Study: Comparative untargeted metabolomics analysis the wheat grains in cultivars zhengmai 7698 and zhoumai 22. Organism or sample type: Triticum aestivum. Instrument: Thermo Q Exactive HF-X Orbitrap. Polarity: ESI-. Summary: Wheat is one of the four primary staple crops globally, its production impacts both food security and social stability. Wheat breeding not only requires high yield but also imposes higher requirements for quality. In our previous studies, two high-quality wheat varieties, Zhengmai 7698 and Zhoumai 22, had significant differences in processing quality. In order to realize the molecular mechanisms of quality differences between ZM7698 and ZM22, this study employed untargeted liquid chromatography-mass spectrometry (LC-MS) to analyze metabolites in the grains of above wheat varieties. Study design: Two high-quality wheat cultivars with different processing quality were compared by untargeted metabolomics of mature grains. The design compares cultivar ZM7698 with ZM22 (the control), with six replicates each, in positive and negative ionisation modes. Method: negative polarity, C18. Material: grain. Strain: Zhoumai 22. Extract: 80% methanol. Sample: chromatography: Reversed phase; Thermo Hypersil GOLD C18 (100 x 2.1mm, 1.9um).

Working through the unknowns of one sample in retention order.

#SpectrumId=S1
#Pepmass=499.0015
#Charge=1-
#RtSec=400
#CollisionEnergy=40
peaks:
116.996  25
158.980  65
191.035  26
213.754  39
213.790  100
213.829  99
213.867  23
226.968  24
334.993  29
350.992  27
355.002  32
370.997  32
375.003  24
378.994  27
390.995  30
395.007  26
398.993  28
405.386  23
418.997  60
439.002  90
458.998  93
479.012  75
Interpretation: Formula: undetermined. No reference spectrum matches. The spectrum may be mixed.

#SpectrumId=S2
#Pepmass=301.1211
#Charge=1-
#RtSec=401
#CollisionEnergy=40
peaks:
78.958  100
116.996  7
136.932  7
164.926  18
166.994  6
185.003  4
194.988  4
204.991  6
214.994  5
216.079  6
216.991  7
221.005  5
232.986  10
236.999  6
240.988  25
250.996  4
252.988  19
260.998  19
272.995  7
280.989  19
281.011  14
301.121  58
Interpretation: Likely formula C14H23O5P ([M-H]-, ion C14H22O5P-). The spectrum may be mixed.

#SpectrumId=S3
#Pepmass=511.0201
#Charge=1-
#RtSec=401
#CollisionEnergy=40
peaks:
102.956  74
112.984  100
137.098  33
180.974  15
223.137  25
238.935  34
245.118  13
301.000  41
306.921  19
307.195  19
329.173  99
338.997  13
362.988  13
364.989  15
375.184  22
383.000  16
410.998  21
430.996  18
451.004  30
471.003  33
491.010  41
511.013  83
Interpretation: Likely inorganic or metal-containing ion. This scan alone may not settle the call. The spectrum may be mixed.
